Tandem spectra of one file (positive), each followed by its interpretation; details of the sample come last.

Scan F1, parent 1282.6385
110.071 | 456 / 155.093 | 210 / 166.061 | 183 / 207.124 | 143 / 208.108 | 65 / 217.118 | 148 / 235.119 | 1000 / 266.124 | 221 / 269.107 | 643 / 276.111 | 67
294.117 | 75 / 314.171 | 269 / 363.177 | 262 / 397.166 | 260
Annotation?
Small ions: 155.093 C6H11N4O+, 110.071 C5H8N3+. Possible markers: 110.071 (histidine immonium). No formula scored well. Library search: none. Retention time: 106 s.

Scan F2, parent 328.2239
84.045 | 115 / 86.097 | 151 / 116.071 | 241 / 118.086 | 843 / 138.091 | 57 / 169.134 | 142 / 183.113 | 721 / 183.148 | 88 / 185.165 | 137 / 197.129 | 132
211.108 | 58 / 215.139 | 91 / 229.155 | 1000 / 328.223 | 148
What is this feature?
Assigned ions: 229.155 C11H21N2O3+, 118.086 C5H12NO2+. Tentatively Ile-Pro-Val, CCC(C)C(N)C(=O)N1CCCC1C(=O)NC(C(=O)O)C(C)C or a related isomer (C16H29N3O4, [M+H]+). (p = 0.52). Retention time: 116 s.
Possible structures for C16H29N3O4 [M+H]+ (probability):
  CCC(C)C(NC(=O)C1CCCN1C(=O)C(N)C(C)C)C(=O)O (29%)
  Diprotin B, CC(C)CC(NC(=O)C1CCCN1C(=O)C(N)C(C)C)C(=O)O (26%)
  Ile-Pro-Val, CCC(C)C(N)C(=O)N1CCCC1C(=O)NC(C(=O)O)C(C)C (5%)
  something else (40%)

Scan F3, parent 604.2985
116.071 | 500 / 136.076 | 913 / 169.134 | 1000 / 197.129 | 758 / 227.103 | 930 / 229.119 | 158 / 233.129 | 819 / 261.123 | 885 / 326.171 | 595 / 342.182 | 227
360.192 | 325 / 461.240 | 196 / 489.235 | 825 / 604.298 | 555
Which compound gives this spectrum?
Assigned ions: 227.103 C10H15N2O4+, 169.134 C9H17N2O+, 136.076 C8H10NO+. Likely beta-casochemotide-1, CC(C)C(NC(=O)C1CCCN1C(=O)C(N)Cc1ccc(O)cc1)C(=O)NC(CCC(=O)O)C(=O)N1CCCC1C(=O)O or a close isomer (C29H41N5O9, [M+H]+). (p = 0.79). Retention time: 121 s.
Possible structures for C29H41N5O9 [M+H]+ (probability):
  beta-casochemotide-1, CC(C)C(NC(=O)C1CCCN1C(=O)C(N)Cc1ccc(O)cc1)C(=O)NC(CCC(=O)O)C(=O)N1CCCC1C(=O)O (79%)
  something else (21%)

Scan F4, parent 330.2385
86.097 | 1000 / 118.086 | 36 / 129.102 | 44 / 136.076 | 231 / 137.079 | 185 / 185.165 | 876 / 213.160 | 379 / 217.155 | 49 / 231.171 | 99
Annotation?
Fragment formulas: 185.165 C10H21N2O+, 86.097 C5H12N+. Tentatively Ile-Val-Val, CCC(C)C(N)C(=O)NC(C(=O)NC(C(=O)O)C(C)C)C(C)C or a related isomer (C16H31N3O4, [M+H]+). (p = 0.52). Retention time: 119 s.
Possible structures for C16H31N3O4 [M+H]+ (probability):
  Ile-Val-Val, CCC(C)C(N)C(=O)NC(C(=O)NC(C(=O)O)C(C)C)C(C)C (22%)
  Leu-Val-Val, CC(C)CC(N)C(=O)NC(C(=O)NC(C(=O)O)C(C)C)C(C)C (19%)
  Val-Leu-Val, CC(C)CC(NC(=O)C(N)C(C)C)C(=O)NC(C(=O)O)C(C)C (3%)
  something else (56%)

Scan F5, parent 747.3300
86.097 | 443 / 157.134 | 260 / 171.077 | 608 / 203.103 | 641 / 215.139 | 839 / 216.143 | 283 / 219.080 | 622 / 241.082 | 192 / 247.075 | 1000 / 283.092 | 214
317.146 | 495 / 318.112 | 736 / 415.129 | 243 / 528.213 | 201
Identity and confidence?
Small ions: 171.077 C7H11N2O3+, 157.134 C8H17N2O+, 86.097 C5H12N+. Possible markers: 86.097 (leucine or isoleucine immonium). No formula scored well. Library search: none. Retention time: 117 s.

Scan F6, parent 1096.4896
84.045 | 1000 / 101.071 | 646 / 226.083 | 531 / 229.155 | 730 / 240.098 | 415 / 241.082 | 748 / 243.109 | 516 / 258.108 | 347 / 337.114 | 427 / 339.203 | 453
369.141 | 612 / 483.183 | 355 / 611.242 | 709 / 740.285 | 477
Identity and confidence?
Small ions: 101.071 C4H9N2O+, 84.045 C4H6NO+. Possible markers: 84.045 (glutamate or glutamine fragment). No formula scored well. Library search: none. Retention time: 118 s.

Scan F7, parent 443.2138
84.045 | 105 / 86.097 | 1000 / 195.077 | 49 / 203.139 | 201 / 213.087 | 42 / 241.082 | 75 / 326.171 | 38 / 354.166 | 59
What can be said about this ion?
Tentative composition C19H31N4O8+. (p = 0.83). Retention time: 111 s.

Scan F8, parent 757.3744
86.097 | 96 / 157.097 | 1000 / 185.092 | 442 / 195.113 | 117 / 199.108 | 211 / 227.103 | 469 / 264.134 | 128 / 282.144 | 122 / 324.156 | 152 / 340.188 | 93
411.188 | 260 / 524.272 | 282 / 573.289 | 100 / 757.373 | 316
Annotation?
Likely formula C32H52N8O13 ([M+H]+, ion C32H53N8O13+). (p = 0.81). Retention time: 109 s.

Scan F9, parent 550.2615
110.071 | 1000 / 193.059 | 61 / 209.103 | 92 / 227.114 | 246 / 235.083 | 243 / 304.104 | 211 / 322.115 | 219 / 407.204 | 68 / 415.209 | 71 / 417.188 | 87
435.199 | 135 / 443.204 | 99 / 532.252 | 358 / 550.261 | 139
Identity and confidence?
Mass differences fit H2O to 532.252. Small ions: 110.071 C5H8N3+. Possible markers: 110.071 (histidine immonium). No formula scored well. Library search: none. Retention time: 107 s.

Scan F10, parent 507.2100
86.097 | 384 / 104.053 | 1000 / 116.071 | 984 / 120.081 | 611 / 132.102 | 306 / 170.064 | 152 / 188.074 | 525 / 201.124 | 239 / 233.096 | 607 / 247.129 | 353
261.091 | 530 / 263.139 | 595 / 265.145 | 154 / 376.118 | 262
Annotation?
Small ions: 132.102 C6H14NO2+, 120.081 C8H10N+, 116.071 C5H10NO2+, 86.097 C5H12N+. Possible markers: 120.081 (phenylalanine immonium), 86.097 (leucine or isoleucine immonium). Ranked ion formulas (unconfirmed): C24H35N4O4S2+ (89% of fragment height). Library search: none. Retention time: 117 s.

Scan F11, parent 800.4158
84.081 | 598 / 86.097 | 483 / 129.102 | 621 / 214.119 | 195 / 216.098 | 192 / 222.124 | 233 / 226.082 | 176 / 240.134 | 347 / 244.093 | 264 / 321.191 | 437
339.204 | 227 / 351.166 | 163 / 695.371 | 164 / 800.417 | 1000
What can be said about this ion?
Small ions: 129.102 C6H13N2O+, 86.097 C5H12N+, 84.081 C5H10N+. Possible markers: 86.097 (leucine or isoleucine immonium), 84.081 (lysine or pipecolate immonium). No formula scored well. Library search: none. Retention time: 113 s.

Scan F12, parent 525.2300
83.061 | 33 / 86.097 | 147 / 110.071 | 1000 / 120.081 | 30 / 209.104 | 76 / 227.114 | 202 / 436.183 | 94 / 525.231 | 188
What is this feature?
Fragments: 227.114 C9H15N4O3+, 110.071 C5H8N3+, 86.097 C5H12N+. Likely formula C22H32N6O9 ([M+H]+, ion C22H33N6O9+). (p = 0.75). Retention time: 111 s.

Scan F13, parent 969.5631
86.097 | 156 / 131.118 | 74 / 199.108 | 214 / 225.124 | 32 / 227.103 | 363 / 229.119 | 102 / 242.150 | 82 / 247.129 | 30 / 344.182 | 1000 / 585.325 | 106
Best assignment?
Small ions: 131.118 C6H15N2O+, 86.097 C5H12N+. Possible markers: 86.097 (leucine or isoleucine immonium). No formula scored well. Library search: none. Retention time: 119 s.

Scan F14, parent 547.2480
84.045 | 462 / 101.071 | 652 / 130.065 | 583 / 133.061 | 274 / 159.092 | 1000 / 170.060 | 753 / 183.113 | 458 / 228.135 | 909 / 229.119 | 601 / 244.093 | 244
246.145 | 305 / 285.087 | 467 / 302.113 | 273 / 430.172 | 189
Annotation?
Small ions: 159.092 C10H11N2+, 130.065 C9H8N+, 101.071 C4H9N2O+, 84.045 C4H6NO+. Possible markers: 159.092 (tryptophan immonium), 130.065 (indole methylene), 84.045 (glutamate or glutamine fragment). No formula scored well. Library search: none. Retention time: 122 s.

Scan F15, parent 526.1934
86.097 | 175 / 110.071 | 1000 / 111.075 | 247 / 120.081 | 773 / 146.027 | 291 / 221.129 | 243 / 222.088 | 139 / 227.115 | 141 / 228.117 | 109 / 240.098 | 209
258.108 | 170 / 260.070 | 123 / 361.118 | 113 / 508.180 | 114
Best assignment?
Small ions: 120.081 C8H10N+, 110.071 C5H8N3+, 86.097 C5H12N+. Possible markers: 120.081 (phenylalanine immonium), 110.071 (histidine immonium), 86.097 (leucine or isoleucine immonium). No formula scored well. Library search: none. Retention time: 111 s.

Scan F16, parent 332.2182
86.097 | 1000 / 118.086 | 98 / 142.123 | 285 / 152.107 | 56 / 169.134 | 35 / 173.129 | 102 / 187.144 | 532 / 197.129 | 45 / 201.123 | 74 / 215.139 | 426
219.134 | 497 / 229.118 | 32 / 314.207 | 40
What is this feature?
Fragments: 219.134 C9H19N2O4+, 215.139 C10H19N2O3+, 187.144 C9H19N2O2+, 86.097 C5H12N+. Tentatively Ile-Thr-Val, CCC(C)C(N)C(=O)NC(C(=O)NC(C(=O)O)C(C)C)C(C)O or a related isomer (C15H29N3O5, [M+H]+). (p = 0.52). Retention time: 110 s.
Possible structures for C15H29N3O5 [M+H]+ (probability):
  Ile-Thr-Val, CCC(C)C(N)C(=O)NC(C(=O)NC(C(=O)O)C(C)C)C(C)O (41%)
  Leu-Thr-Val, CC(C)CC(N)C(=O)NC(C(=O)NC(C(=O)O)C(C)C)C(C)O (7%)
  something else (52%)

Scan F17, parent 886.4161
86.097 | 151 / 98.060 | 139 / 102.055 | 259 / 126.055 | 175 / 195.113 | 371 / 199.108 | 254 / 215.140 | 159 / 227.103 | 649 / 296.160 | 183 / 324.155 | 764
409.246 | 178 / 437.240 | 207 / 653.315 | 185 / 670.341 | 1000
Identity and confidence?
Small ions: 126.055 C6H8NO2+, 102.055 C4H8NO2+, 98.060 C5H8NO+, 86.097 C5H12N+. Possible markers: 86.097 (leucine or isoleucine immonium). No formula scored well. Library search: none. Retention time: 116 s.

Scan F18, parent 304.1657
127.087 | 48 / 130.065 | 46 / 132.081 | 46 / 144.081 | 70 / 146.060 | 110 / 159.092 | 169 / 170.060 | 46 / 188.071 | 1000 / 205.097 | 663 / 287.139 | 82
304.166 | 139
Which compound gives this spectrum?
Main product ions: 205.097 C11H13N2O2+, 188.071 C11H10NO2+. Likely Val-trp, CC(C)C(N)C(=O)NC(Cc1c[nH]c2ccccc12)C(=O)O or a close isomer (C16H21N3O3, [M+H]+). (p = 0.75). Retention time: 120 s.
Possible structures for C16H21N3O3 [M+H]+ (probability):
  Val-trp, CC(C)C(N)C(=O)NC(Cc1c[nH]c2ccccc12)C(=O)O (24%)
  tryptophylvaline, CC(C)C(NC(=O)C(N)Cc1c[nH]c2ccccc12)C(=O)O (9%)
  something else (67%)

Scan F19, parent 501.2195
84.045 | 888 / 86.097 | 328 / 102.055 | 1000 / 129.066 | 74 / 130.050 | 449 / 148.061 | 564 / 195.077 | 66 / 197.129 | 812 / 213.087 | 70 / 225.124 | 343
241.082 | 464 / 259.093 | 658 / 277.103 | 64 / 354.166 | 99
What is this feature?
Fragments: 102.055 C4H8NO2+, 84.045 C4H6NO+. Likely formula C21H32N4O10 ([M+H]+, ion C21H33N4O10+). (p = 0.88). Retention time: 114 s.
Possible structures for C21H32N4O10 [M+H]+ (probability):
  CC(C)CC(NC(=O)C1CCC(=O)N1)C(=O)NC(CCC(=O)O)C(=O)NC(CCC(=O)O)C(=O)O (in silico) (13%)
  CCC(C)C(NC(=O)C1CCC(=O)N1)C(=O)NC(CCC(=O)O)C(=O)NC(CCC(=O)O)C(=O)O (in silico) (5%)
  something else (82%)

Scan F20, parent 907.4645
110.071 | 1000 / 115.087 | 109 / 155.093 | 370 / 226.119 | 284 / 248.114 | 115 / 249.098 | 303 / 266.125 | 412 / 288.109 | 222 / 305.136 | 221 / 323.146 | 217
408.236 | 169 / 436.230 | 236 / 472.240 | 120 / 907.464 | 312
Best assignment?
Fragments: 305.136 C13H17N6O3+, 266.125 C11H16N5O3+, 249.098 C11H13N4O3+, 226.119 C10H16N3O3+, 155.093 C6H11N4O+, 110.071 C5H8N3+. Tentative composition C39H63N12O13+. Class: Polypeptides. (p = 0.81). Retention time: 118 s.

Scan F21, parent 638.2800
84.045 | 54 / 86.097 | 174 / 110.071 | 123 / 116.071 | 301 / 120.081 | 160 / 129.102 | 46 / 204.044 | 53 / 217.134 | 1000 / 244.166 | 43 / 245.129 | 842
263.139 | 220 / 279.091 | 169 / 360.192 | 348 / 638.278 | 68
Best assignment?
Small ions: 120.081 C8H10N+, 116.071 C5H10NO2+, 110.071 C5H8N3+, 86.097 C5H12N+, 84.045 C4H6NO+. Possible markers: 120.081 (phenylalanine immonium), 86.097 (leucine or isoleucine immonium). No formula scored well. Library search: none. Retention time: 121 s.

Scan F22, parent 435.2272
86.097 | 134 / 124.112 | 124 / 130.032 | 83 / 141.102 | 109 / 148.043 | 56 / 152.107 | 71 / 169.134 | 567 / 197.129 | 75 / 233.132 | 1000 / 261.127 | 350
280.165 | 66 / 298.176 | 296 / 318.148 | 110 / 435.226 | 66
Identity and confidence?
Peaks explained: 261.127 C11H21N2O3S+, 169.134 C9H17N2O+. Likely formula C18H34N4O6S ([M+H]+, ion C18H35N4O6S+). (p = 0.73). Retention time: 115 s.

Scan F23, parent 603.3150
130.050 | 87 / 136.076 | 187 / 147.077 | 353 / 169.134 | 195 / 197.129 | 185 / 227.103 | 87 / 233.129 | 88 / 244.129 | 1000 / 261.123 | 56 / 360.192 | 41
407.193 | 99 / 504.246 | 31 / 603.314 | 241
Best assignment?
Fragments: 244.129 C10H18N3O4+, 169.134 C9H17N2O+, 147.077 C5H11N2O3+, 136.076 C8H10NO+. Likely CC(C)C(N)C(=O)N1CCCC1C(=O)NC(Cc1ccc(O)cc1)C(=O)N1CCCC1C(=O)NC(CCC(N)=O)C(=O)O or a close isomer (C29H42N6O8, [M+H]+). (p = 0.78). Retention time: 107 s.
Possible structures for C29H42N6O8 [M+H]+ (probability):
  CC(C)C(N)C(=O)N1CCCC1C(=O)NC(Cc1ccc(O)cc1)C(=O)N1CCCC1C(=O)NC(CCC(N)=O)C(=O)O (78%)
  something else (22%)

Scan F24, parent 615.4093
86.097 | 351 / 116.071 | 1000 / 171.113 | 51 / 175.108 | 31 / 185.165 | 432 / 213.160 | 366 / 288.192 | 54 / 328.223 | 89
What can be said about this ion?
Small ions: 171.113 C8H15N2O2+, 116.071 C5H10NO2+, 86.097 C5H12N+. Possible markers: 86.097 (leucine or isoleucine immonium). No formula scored well. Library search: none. Retention time: 105 s.

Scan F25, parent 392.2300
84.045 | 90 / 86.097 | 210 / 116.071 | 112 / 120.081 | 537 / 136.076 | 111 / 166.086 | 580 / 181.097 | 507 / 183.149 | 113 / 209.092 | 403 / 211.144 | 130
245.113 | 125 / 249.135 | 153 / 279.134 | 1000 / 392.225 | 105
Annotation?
Fragment formulas: 279.134 C14H19N2O4+, 181.097 C9H13N2O2+, 166.086 C9H12NO2+, 120.081 C8H10N+. Tentative composition C19H30N5O4+. (p = 0.58). Retention time: 117 s.

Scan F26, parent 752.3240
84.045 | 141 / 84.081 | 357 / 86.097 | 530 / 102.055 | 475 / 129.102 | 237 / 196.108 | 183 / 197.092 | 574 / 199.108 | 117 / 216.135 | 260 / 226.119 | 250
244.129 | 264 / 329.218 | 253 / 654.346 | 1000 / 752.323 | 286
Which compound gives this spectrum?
Mass differences fit H3PO4 to 654.346. Peaks explained: 654.346 C29H48N7O10+, 197.092 C9H13N2O3+. Tentative composition C29H51N7O14P+. (p = 0.51). Retention time: 110 s.

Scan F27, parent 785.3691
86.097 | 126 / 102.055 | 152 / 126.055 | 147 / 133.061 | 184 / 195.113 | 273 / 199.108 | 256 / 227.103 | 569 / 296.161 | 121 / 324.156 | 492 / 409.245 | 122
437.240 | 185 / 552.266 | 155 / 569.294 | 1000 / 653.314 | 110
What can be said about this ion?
Fragment formulas: 569.294 C25H41N6O9+, 324.156 C15H22N3O5+, 227.103 C10H15N2O4+. Likely formula C33H52N8O14 ([M+H]+, ion C33H53N8O14+). (p = 0.81). Retention time: 108 s.

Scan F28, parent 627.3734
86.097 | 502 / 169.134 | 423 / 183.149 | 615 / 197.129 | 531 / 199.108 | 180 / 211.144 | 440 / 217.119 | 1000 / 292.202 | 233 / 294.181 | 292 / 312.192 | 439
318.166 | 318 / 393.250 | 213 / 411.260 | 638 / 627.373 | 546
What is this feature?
Peaks explained: 312.192 C15H26N3O4+, 217.119 C9H17N2O4+, 211.144 C11H19N2O2+, 197.129 C10H17N2O2+, 183.149 C10H19N2O+, 86.097 C5H12N+. Tentatively CCC(C)C(NC(=O)C1CCCN1C(=O)C(N)C(C)C)C(=O)NC(C(=O)N1CCCC1C(=O)NC(C(=O)O)C(C)O)C(C)O or a related isomer (C29H50N6O9, [M+H]+). Class: Polypeptides. (p = 0.52). Retention time: 113 s.
Possible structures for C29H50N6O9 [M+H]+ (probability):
  CCC(C)C(NC(=O)C1CCCN1C(=O)C(N)C(C)C)C(=O)NC(C(=O)N1CCCC1C(=O)NC(C(=O)O)C(C)O)C(C)O (26%)
  CC(C)CC(NC(=O)C1CCCN1C(=O)C(N)C(C)C)C(=O)NC(C(=O)N1CCCC1C(=O)NC(C(=O)O)C(C)O)C(C)O (in silico) (6%)
  something else (68%)

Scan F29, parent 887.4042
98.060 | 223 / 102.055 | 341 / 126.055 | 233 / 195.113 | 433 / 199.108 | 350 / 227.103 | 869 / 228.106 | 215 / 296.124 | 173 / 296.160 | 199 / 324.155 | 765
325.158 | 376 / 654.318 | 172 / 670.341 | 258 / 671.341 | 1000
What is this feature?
Small ions: 126.055 C6H8NO2+, 102.055 C4H8NO2+, 98.060 C5H8NO+. No formula scored well. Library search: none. Retention time: 113 s.

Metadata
Sample origin: Bacillus cereus
Acquired on: Q Exactive
Preparation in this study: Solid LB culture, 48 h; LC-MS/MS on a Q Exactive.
Genotype: cesD mutant
Time: 48 h
Strain: AH187
Medium: LB agar
Project: Baccereus
Tags: Bacillus cereus mutants
